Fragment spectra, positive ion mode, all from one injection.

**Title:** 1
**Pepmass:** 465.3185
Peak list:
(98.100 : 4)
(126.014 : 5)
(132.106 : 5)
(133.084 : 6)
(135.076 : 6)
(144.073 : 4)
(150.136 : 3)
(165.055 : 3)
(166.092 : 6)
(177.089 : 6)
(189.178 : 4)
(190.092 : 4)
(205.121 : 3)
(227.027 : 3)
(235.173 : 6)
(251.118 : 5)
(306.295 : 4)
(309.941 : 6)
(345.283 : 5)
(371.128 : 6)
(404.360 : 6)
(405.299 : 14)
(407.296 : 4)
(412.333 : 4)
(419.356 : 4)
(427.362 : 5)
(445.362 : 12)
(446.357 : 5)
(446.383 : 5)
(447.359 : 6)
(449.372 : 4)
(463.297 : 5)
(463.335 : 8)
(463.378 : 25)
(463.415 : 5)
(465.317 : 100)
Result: Tentative composition C27H45O6+. This scan alone may not settle the call. RT = 7.8 min

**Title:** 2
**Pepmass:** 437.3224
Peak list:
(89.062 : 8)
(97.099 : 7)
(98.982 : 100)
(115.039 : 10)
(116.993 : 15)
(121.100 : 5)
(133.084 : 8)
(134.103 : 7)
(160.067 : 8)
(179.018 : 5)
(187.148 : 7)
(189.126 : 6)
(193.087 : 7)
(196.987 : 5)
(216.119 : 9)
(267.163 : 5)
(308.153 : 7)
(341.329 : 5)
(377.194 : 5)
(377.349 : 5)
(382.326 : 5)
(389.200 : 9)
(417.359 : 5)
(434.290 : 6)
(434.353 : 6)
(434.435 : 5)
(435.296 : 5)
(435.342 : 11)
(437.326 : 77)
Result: Low-mass fragments fit 121.100 C9H13+, 115.039 C5H7O3+. RT = 7.8 min

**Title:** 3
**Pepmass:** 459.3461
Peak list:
(83.085 : 4) [C6H11+]
(125.128 : 2)
(137.095 : 4) [C9H13O+]
(149.098 : 5)
(151.149 : 3)
(163.110 : 2)
(164.080 : 5)
(165.091 : 100) [C10H13O2+]
(166.096 : 8)
(175.075 : 3)
(177.089 : 6)
(179.102 : 3)
(191.104 : 3)
(203.109 : 6)
(204.113 : 3)
(205.123 : 15)
(207.210 : 2)
(213.126 : 3)
(217.113 : 3)
(219.137 : 6) [C14H19O2+]
(231.138 : 7) [C15H19O2+]
(261.262 : 2)
(263.279 : 3)
(395.330 : 7) [C28H43O+ loss of CH2O2 + H2O]
(399.304 : 3)
(413.339 : 26) [C28H45O2+ loss of CH2O2]
(414.343 : 14)
(423.332 : 2)
(425.343 : 4)
(441.336 : 34) [C29H45O3+ loss of H2O]
(442.337 : 7)
(443.353 : 8)
(444.346 : 3)
(445.354 : 3)
(457.333 : 3)
(459.346 : 31) [C29H47O4+ (precursor)]
Result: C29H47O4+; most likely C29H46O4 as [M+H]+. No structure assigned. Likely class: Prenol lipids. (p = 0.86). RT = 7.8 min

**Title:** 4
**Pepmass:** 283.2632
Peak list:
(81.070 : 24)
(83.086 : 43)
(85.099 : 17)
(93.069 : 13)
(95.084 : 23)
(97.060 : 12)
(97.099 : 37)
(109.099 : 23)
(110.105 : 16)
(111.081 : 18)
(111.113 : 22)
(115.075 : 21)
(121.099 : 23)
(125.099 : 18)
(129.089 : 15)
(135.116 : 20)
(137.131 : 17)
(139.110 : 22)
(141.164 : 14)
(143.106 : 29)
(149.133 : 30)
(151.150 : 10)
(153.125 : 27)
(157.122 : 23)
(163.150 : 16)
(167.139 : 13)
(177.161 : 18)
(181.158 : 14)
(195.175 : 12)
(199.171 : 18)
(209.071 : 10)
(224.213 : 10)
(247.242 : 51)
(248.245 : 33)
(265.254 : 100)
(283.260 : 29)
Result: A weak lead: FA 18:1, C18H34O2, [M+H]+. RT = 7.8 min

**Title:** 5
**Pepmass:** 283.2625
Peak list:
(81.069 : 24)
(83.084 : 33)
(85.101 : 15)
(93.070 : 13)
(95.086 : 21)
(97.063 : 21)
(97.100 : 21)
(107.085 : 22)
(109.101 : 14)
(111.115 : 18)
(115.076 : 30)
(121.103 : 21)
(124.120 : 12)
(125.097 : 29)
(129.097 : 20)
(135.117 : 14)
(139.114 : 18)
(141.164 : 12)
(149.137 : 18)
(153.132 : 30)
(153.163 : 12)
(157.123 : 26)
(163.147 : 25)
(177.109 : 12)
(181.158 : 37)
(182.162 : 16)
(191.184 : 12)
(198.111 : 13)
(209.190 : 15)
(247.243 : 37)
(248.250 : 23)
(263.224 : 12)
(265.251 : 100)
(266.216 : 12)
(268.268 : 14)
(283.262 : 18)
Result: The ion is C18H35O2+. This scan alone may not settle the call. RT = 7.8 min

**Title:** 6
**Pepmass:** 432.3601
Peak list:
(98.983 : 12)
(109.102 : 2)
(116.997 : 2)
(122.073 : 4)
(123.082 : 3)
(123.115 : 4)
(133.088 : 3)
(137.135 : 2)
(138.073 : 2)
(150.067 : 15) [C9H10O2+•]
(151.074 : 69) [C7H9N3O+•]
(152.081 : 10) [C7H10N3O+]
(157.110 : 2)
(164.083 : 4)
(173.097 : 2)
(177.089 : 4)
(178.097 : 2)
(179.180 : 2)
(191.109 : 19)
(192.115 : 2)
(201.171 : 2)
(207.132 : 2)
(224.200 : 2)
(243.178 : 2)
(254.278 : 2)
(375.340 : 3)
(412.830 : 3)
(413.337 : 2)
(414.271 : 3)
(414.349 : 100) [C26H44N3O+ loss of H2O]
(415.244 : 3)
(415.303 : 2)
(415.352 : 31)
(416.348 : 6)
(421.752 : 2)
(432.358 : 13) [C26H46N3O2+ (precursor)]
Result: Tentative composition C26H46N3O2+. This scan alone may not settle the call. (p = 0.60). RT = 7.9 min

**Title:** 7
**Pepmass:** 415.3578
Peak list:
(83.086 : 2)
(95.087 : 3)
(97.100 : 3)
(107.082 : 2)
(111.116 : 2)
(113.128 : 2)
(119.084 : 4)
(123.077 : 3)
(128.059 : 2)
(133.083 : 2)
(135.078 : 2)
(145.063 : 2)
(147.116 : 2)
(151.075 : 100) [C9H11O2+]
(152.078 : 8)
(153.167 : 4)
(159.119 : 1)
(163.078 : 2)
(165.094 : 3)
(166.063 : 2)
(177.090 : 11) [C11H13O2+]
(185.098 : 2)
(189.170 : 1)
(191.073 : 2)
(191.107 : 25) [C12H15O2+]
(192.111 : 8)
(205.123 : 7) [C13H17O2+]
(206.128 : 2)
(209.228 : 2)
(219.137 : 2)
(248.253 : 2)
(305.255 : 2)
(319.266 : 2)
(339.271 : 1)
(413.315 : 5)
(415.359 : 9) [C28H47O2+ (precursor)]
Result: Tentative composition C28H47O2+. (p = 0.87). RT = 7.9 min.
Candidates for C28H46O2 [M+H]+, with the chance of each: 0.28 CC(C)=CCCC(C)CCCC(C)CCCC1(C)CCc2cc(O)c(C)c(C)c2O1; 0.13 CC(C)=CCCC(C)CCCC(C)CCCC1(C)CCc2c(C)c(O)cc(C)c2O1; 0.59 not listed

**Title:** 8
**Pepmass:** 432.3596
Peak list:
(98.983 : 5)
(123.118 : 1)
(150.066 : 13) [C7H8N3O+]
(151.076 : 36) [C9H11O2+]
(152.079 : 6)
(165.088 : 1)
(175.072 : 2)
(177.093 : 2)
(189.092 : 2)
(191.107 : 11) [C12H15O2+]
(192.113 : 3)
(219.151 : 1)
(413.339 : 2)
(414.349 : 100) [C26H44N3O+ loss of H2O]
(415.291 : 1)
(415.354 : 26)
(416.358 : 5)
(432.362 : 10) [C26H46N3O2+ (precursor)]
Result: Tentative composition C26H46N3O2+. This scan alone may not settle the call. (p = 0.65). RT = 7.9 min

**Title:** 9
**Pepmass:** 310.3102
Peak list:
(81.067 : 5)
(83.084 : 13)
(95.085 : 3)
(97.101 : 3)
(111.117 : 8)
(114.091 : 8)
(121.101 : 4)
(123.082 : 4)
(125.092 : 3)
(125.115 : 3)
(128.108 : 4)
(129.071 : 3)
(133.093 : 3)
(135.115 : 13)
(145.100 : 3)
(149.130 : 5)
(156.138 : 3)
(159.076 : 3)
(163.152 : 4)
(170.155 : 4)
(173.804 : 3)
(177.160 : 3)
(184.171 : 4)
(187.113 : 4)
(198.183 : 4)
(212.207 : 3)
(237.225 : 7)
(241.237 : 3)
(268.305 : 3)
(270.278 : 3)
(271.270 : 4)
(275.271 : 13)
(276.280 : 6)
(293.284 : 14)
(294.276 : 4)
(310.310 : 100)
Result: A weak lead: FA 20:1 amide, C20H39NO, [M+H]+. RT = 7.9 min

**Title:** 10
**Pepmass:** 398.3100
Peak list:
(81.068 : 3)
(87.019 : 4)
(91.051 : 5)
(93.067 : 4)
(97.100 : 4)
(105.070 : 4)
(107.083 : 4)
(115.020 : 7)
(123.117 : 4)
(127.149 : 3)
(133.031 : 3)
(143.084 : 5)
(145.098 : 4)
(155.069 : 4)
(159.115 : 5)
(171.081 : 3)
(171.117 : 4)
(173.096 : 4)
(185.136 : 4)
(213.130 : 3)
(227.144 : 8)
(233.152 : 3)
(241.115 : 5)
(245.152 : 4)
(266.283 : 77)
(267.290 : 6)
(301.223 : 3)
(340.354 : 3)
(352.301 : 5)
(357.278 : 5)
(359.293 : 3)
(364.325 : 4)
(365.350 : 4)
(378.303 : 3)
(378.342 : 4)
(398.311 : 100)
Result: Low-mass fragments fit 171.117 C13H15+, 143.084 C11H11+, 123.117 C9H15+, 105.070 C8H9+. RT = 7.9 min

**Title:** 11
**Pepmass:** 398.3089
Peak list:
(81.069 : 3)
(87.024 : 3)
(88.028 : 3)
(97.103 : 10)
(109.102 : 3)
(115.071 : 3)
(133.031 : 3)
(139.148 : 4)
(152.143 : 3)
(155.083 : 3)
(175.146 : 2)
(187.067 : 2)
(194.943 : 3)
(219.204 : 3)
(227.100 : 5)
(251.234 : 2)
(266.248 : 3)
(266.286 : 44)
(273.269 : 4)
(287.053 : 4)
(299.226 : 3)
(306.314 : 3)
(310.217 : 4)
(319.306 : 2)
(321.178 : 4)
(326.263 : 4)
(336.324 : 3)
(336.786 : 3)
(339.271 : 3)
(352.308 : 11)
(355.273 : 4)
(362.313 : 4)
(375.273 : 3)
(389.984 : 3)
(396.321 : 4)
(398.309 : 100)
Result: Low-mass fragments fit 152.143 C10H18N+, 139.148 C10H19+, 81.069 C6H9+. RT = 7.9 min

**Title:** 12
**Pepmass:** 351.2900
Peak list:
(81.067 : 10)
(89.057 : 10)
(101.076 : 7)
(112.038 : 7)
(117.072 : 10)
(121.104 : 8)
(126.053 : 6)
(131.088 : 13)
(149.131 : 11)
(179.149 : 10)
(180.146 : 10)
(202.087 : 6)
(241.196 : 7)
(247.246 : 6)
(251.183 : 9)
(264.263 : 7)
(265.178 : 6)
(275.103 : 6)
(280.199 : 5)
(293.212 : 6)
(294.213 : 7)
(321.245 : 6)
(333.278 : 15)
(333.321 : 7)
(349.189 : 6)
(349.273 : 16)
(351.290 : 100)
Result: Tentative composition C22H39O3+. RT = 7.9 min

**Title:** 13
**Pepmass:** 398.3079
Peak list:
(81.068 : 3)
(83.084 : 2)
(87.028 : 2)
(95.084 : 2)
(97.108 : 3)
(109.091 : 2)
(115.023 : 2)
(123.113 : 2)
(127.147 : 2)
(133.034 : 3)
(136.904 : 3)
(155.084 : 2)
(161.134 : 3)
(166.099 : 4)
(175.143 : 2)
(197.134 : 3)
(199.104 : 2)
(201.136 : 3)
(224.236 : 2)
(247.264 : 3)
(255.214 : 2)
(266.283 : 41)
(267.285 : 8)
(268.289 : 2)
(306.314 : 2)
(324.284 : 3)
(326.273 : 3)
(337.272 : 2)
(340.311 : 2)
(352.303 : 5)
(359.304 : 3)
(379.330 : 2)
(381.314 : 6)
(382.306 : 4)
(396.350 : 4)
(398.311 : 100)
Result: Neutral losses: CH2O2 to 352.303. Low-mass fragments fit 127.147 C9H19+. RT = 7.9 min

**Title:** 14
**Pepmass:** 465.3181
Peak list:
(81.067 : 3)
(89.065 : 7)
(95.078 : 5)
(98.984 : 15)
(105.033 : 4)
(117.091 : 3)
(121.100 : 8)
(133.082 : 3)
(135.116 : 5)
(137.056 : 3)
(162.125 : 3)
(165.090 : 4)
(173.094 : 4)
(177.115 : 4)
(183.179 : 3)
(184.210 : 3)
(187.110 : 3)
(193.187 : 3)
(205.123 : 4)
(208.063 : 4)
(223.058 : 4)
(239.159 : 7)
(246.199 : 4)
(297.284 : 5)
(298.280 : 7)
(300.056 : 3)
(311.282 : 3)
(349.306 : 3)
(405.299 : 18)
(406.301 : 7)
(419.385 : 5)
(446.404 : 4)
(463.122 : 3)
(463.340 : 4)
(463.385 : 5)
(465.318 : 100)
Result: Tentative composition C25H46NaO6+. This scan alone may not settle the call. RT = 7.9 min

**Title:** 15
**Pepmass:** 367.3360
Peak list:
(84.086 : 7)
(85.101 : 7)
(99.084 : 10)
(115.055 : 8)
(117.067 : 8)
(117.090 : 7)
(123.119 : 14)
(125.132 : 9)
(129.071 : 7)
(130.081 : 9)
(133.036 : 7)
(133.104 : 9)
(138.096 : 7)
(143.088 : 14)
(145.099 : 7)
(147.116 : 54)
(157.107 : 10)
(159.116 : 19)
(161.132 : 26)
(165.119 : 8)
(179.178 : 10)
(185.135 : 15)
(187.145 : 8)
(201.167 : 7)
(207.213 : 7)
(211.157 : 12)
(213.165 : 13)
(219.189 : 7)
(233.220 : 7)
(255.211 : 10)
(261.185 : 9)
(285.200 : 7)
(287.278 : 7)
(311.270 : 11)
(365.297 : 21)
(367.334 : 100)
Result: Tentative composition C27H43+. RT = 8.0 min

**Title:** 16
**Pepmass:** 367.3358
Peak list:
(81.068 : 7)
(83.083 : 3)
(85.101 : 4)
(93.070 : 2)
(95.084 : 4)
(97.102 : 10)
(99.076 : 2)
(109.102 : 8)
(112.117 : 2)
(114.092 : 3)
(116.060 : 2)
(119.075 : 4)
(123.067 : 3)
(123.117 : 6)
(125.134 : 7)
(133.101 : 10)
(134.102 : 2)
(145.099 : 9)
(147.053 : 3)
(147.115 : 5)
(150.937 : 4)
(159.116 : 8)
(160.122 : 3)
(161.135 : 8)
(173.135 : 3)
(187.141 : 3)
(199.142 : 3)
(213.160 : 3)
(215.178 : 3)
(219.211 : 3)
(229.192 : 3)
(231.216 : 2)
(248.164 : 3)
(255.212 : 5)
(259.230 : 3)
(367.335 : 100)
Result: The ion is C27H43+. This scan alone may not settle the call. RT = 8.0 min

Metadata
Organism or sample type: Homo sapiens
Mass spectrometer: maXis impact HD
Sample: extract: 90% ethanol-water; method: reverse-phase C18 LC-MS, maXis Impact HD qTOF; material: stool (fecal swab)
Project: American Gut Phase 1 - Metabolomics
Tags: human, stool, fecal, metabolome
